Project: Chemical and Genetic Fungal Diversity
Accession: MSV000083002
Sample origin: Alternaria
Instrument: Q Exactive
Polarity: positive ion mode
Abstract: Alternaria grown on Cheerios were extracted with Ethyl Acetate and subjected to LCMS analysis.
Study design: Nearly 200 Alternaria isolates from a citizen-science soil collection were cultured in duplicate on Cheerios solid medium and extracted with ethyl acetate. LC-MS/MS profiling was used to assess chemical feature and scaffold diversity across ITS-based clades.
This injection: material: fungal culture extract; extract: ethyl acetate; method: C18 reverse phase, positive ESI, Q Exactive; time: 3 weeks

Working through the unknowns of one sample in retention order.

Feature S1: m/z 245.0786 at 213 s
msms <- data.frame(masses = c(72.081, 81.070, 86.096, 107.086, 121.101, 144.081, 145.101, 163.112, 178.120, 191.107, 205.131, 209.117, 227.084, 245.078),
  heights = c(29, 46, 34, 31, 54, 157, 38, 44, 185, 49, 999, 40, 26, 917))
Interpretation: Tentative composition C12H14NaO4+. Some main peaks are unassigned, so the spectrum may be mixed.

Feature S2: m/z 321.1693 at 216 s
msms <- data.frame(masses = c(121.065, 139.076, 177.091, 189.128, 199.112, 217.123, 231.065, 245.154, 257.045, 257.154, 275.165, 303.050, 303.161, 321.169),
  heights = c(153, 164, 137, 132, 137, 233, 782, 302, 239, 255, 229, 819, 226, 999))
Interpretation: Composition C18H25O5+; not identified further. This scan alone may not settle the call.

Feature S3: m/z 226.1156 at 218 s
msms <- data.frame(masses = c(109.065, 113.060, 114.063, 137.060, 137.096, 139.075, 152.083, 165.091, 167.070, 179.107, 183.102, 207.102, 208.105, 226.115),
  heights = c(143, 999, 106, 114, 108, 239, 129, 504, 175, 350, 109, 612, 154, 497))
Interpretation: Ion C12H17O4+, likely [M+H]+ of C12H16O4; structure open. The selected precursor is its M+1 isotope peak.

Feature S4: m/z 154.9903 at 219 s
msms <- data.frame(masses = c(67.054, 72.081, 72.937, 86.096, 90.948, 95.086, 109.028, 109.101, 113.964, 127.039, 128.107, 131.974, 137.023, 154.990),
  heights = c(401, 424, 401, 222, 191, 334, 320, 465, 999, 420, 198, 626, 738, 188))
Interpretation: Probably not a sample metabolite as such: iron adduct ion, FeC4H7N2O+.

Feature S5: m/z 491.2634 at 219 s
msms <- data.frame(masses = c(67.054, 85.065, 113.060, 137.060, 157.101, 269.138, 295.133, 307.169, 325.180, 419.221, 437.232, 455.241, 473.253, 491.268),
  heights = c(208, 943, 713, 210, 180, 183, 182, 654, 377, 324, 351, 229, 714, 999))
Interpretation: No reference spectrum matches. No confident formula. Neutral losses: H2O to 473.253, 3 H2O to 437.232. Fragments with one fitting formula: 157.101 C12H13+, 113.060 C6H9O2+, 85.065 C5H9O+, 67.054 C5H7+.

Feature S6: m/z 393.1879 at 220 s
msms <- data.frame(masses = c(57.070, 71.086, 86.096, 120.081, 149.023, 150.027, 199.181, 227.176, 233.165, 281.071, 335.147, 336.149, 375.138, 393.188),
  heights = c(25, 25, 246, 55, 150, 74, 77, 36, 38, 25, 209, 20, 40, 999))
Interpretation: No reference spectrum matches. No confident formula. Fragments with one fitting formula: 120.081 C8H10N+, 86.096 C5H12N+, 71.086 C5H11+, 57.070 C4H9+. Possible markers: 120.081 (phenylalanine immonium), 86.096 (leucine or isoleucine immonium).

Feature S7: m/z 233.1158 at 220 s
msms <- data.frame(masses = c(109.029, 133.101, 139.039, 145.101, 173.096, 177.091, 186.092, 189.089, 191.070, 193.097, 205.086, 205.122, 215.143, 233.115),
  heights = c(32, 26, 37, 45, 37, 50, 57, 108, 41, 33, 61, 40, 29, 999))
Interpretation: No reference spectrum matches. No confident formula. Neutral losses: CO to 205.122, C3H6 to 191.070. Fragments with one fitting formula: 145.101 C11H13+, 139.039 C7H7O3+, 133.101 C10H13+, 109.029 C6H5O2+.

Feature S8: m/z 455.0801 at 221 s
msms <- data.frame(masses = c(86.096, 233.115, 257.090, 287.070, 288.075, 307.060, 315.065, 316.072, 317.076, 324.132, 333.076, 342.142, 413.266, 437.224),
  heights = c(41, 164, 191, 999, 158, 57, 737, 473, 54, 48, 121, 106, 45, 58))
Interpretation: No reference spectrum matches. No confident formula.

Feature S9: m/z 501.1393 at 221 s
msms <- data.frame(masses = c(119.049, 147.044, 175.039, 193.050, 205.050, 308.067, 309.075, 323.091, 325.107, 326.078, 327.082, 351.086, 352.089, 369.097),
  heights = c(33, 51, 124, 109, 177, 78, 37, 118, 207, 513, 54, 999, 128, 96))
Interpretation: Ion C25H25O11+, likely [M+H]+ of C25H24O11; structure open.
Assigned peaks: 147.044 C9H7O2+ | 175.039 C10H7O3+ | 193.050 C10H9O4+ | 205.050 C11H9O4+ | 323.091 C19H15O5+ | 325.107 C19H17O5+ | 326.078 C18H14O6+• | 351.086 C20H15O6+ | 369.097 C20H17O7+

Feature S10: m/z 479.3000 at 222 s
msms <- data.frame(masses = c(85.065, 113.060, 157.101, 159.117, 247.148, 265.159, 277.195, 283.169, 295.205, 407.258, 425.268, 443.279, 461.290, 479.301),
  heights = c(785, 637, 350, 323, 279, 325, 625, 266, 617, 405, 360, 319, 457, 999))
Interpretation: Ion C27H43O7+, likely [M+H]+ of C27H42O7; structure open. Likely class: Steroids and steroid derivatives.
Assigned peaks: 85.065 C5H9O+ | 113.060 C6H9O2+ | 157.101 C12H13+ | 159.117 C12H15+ | 247.148 C19H19+ | 407.258 C27H35O3+ | 425.268 C27H37O4+ | 443.279 C27H39O5+ | 461.290 C27H41O6+ | 479.301 C27H43O7+ precursor

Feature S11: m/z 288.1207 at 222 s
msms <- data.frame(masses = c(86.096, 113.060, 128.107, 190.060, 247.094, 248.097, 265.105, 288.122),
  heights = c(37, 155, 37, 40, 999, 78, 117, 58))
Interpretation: Tentative composition C14H19NNaO4+. This ion alone may not settle the call.
Assigned peaks: 113.060 C6H9O2+ | 247.094 C12H16NaO4+ | 288.122 C14H19NNaO4+ precursor

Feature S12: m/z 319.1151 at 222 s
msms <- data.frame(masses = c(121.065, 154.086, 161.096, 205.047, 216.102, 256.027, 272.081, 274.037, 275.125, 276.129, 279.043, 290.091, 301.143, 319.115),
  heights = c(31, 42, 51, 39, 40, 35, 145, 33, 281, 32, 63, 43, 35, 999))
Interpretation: Ion C15H20NaO6+, likely [M+Na]+ of C15H20O6; structure open.

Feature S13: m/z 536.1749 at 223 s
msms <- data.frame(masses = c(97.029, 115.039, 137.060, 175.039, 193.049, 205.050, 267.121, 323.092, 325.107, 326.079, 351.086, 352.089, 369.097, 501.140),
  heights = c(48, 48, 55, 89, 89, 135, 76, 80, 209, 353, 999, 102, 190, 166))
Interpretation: Ion C25H30NO12+, likely [M+NH4]+ of C25H26O12; structure open.

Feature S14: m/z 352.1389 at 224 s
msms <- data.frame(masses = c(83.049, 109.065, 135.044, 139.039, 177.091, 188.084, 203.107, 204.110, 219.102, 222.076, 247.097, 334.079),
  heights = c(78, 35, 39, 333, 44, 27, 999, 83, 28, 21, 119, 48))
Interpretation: Tentative composition C17H22NO7+.
Assigned peaks: 83.049 C5H7O+ | 139.039 C7H7O3+ | 177.091 C11H13O2+ | 203.107 C13H15O2+ | 247.097 C14H15O4+

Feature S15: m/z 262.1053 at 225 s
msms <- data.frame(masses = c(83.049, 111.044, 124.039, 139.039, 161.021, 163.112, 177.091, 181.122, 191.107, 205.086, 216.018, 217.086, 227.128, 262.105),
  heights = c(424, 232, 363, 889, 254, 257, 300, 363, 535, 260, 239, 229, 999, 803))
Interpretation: Ion C12H17NNaO4+, likely [M+Na]+ of C12H17NO4; structure open. This scan alone may not settle the call.
Assigned peaks: 83.049 C5H7O+ | 111.044 C6H7O2+ | 124.039 C6H6NO2+ | 139.039 C7H7O3+ | 161.021 C7H6NaO3+ | 163.112 C11H15O+ | 177.091 C11H13O2+ | 181.122 C11H17O2+ | 191.107 C12H15O2+ | 205.086 C12H13O3+ | 262.105 C12H17NNaO4+ precursor
Structure candidates for C12H17NO4 [M+Na]+, most likely first: Dihydroisoflavipucine, Cc1cc2c(c(=O)[nH]1)OC(C(O)CC(C)C)O2 (0.12) | none of these (0.88)

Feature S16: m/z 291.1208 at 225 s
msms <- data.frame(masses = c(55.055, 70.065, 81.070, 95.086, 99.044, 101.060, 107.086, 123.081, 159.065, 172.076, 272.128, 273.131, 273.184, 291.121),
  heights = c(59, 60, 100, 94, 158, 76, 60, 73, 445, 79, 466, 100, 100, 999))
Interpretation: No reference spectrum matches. No confident formula. Fragments with one fitting formula: 159.065 C7H11O4+, 123.081 C8H11O+, 107.086 C8H11+, 101.060 C5H9O2+, 99.044 C5H7O2+, 95.086 C7H11+, 81.070 C6H9+, 70.065 C4H8N+, 55.055 C4H7+.

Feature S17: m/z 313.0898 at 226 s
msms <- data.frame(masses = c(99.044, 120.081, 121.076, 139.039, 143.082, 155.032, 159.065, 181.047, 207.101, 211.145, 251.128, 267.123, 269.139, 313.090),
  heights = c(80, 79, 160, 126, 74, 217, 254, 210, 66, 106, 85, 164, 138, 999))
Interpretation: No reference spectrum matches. No confident formula. Neutral losses: C5H8O4 to 181.047. Fragments with one fitting formula: 159.065 C7H11O4+, 143.082 C6H11N2O2+, 139.039 C7H7O3+, 121.076 C7H9N2+, 120.081 C8H10N+, 99.044 C5H7O2+. Possible markers: 120.081 (phenylalanine immonium).

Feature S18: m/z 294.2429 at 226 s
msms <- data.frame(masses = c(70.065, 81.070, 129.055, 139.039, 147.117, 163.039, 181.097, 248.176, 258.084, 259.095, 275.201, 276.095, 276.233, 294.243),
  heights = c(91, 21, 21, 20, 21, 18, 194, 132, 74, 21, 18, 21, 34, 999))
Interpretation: Tentative composition C18H32NO2+.

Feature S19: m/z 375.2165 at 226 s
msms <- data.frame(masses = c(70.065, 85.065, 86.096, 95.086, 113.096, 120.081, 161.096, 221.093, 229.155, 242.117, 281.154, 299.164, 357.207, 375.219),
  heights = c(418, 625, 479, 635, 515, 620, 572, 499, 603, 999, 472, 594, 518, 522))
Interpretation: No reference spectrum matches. No confident formula. Neutral losses: H2O to 357.207. Fragments with one fitting formula: 120.081 C8H10N+, 113.096 C7H13O+, 95.086 C7H11+, 86.096 C5H12N+, 85.065 C5H9O+, 70.065 C4H8N+. Possible markers: 120.081 (phenylalanine immonium), 86.096 (leucine or isoleucine immonium), 70.065 (proline immonium).

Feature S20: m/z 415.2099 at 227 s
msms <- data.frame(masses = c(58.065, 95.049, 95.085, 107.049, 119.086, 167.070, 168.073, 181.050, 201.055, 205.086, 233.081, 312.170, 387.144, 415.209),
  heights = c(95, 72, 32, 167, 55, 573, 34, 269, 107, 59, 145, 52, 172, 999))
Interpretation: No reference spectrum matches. No confident formula. Fragments with one fitting formula: 119.086 C9H11+, 107.049 C7H7O+, 95.085 C7H11+, 95.049 C6H7O+, 58.065 C3H8N+.

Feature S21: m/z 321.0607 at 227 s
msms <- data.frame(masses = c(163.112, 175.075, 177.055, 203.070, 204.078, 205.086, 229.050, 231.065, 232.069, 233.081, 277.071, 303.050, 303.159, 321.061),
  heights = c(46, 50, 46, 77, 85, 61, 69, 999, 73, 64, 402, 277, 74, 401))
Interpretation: [M+H]+ of C15H12O8; a weak lead is alternarian acid, COc1cc(O)c(C(=O)O)c(-c2c(C)cc(C(=O)O)oc2=O)c1 or something close to it.
Assigned peaks: 175.075 C11H11O2+ | 177.055 C10H9O3+ | 203.070 C12H11O3+ | 205.086 C12H13O3+ | 229.050 C13H9O4+ | 231.065 C13H11O4+ | 233.081 C13H13O4+ | 277.071 C14H13O6+ | 303.050 C15H11O7+ | 321.061 C15H13O8+ precursor
Structure candidates for C15H12O8 [M+H]+, most likely first: alternarian acid, COc1cc(O)c(C(=O)O)c(-c2c(C)cc(C(=O)O)oc2=O)c1 (0.10) | Alternatain B, COc1cc(O)c(C(=O)O)c(-c2cc(=O)oc(C(=O)O)c2C)c1 (0.05) | none of these (0.85)

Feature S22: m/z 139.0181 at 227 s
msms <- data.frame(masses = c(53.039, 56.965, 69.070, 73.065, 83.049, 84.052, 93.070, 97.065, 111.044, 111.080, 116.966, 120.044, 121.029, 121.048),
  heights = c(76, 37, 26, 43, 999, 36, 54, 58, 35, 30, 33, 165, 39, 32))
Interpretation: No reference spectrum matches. No confident formula.

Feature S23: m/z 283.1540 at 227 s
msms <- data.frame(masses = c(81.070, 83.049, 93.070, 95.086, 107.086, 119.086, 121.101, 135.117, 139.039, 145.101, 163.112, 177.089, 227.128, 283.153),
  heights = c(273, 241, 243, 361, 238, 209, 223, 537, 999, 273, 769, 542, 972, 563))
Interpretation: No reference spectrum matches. No confident formula. Fragments with one fitting formula: 163.112 C11H15O+, 145.101 C11H13+, 139.039 C7H7O3+, 135.117 C10H15+, 119.086 C9H11+, 107.086 C8H11+, 95.086 C7H11+, 93.070 C7H9+, 83.049 C5H7O+, 81.070 C6H9+.

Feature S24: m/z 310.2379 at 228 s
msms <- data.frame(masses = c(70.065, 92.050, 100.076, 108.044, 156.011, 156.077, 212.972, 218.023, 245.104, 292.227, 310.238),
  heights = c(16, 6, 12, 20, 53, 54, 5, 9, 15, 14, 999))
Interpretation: Composition C18H32NO3+; not identified further. This scan alone may not settle the call.

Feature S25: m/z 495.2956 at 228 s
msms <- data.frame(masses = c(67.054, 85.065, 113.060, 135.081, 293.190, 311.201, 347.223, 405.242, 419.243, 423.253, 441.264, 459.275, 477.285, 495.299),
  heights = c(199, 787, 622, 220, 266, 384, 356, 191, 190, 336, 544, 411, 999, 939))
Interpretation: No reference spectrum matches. Candidate ion formulas, none certain: C28H39N4O4+ (92% of fragment height). Neutral losses: H2O to 477.285, 2 H2O to 459.275, 3 H2O to 441.264. Fragments with one fitting formula: 135.081 C9H11O+, 113.060 C6H9O2+, 85.065 C5H9O+, 67.054 C5H7+.

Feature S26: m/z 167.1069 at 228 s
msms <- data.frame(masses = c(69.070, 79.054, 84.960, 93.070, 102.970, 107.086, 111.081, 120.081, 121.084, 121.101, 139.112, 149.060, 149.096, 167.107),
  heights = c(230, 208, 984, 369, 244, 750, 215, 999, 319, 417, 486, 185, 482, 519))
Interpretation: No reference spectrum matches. No confident formula. Neutral losses: H2O to 149.096, CO to 139.112, C2H4O2 to 107.086. Fragments with one fitting formula: 149.096 C10H13O+, 139.112 C9H15O+, 120.081 C8H10N+, 111.081 C7H11O+, 107.086 C8H11+, 93.070 C7H9+, 79.054 C6H7+, 69.070 C5H9+. Possible markers: 120.081 (phenylalanine immonium).

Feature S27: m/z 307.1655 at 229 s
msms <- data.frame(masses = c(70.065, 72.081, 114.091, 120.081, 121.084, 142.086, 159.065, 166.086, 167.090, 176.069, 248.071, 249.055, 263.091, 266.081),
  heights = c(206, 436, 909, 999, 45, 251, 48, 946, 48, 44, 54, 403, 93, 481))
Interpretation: [M+H]+ of C16H22N2O4; a weak lead is Acetyl-valyl-phenylalanine, CC(=O)NC(C(=O)NC(Cc1ccccc1)C(=O)O)C(C)C or something close to it. Likely class: Carboxylic acids and derivatives.
Assigned peaks: 70.065 C4H8N+ | 72.081 C4H10N+ | 114.091 C6H12NO+ | 120.081 C8H10N+ | 142.086 C7H12NO2+ | 159.065 C7H11O4+ | 166.086 C9H12NO2+
Structure candidates for C16H22N2O4 [M+H]+, most likely first: Acetyl-valyl-phenylalanine, CC(=O)NC(C(=O)NC(Cc1ccccc1)C(=O)O)C(C)C (0.54) | none of these (0.46)

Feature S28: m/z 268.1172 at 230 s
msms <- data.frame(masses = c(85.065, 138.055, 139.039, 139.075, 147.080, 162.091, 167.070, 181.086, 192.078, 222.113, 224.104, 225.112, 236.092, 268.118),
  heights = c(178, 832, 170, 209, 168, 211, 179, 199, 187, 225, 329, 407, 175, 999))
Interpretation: Ion C13H18NO5+, likely [M+H]+ of C13H17NO5; structure open. This scan alone may not settle the call.
Assigned peaks: 85.065 C5H9O+ | 138.055 C7H8NO2+ | 139.039 C7H7O3+ | 139.075 C8H11O2+ | 147.080 C10H11O+ | 162.091 C10H12NO+ | 167.070 C9H11O3+ | 181.086 C10H13O3+ | 192.078 C11H12O3+• | 222.113 C12H16NO3+ | 224.104 C12H16O4+• | 225.112 C12H17O4+ | 236.092 C12H14NO4+ | 268.118 C13H18NO5+ precursor
Structure candidates for C13H17NO5 [M+H]+, most likely first: CC(=O)OCc1ccc(C=O)n1CCCCC(=O)O (in silico) (0.07) | CC(=O)OCC(=O)c1cccn1CC(C)OC(C)=O (0.03) | none of these (0.90)

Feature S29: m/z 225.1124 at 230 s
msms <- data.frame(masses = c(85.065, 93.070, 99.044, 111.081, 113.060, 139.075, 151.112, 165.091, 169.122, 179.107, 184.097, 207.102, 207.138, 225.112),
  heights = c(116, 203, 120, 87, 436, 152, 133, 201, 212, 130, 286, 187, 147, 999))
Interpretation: Tentative composition C12H17O4+.
Assigned peaks: 85.065 C5H9O+ | 93.070 C7H9+ | 99.044 C5H7O2+ | 111.081 C7H11O+ | 113.060 C6H9O2+ | 139.075 C8H11O2+ | 151.112 C10H15O+ | 165.091 C10H13O2+ | 169.122 C10H17O2+ | 179.107 C11H15O2+ | 207.102 C12H15O3+ | 225.112 C12H17O4+ precursor
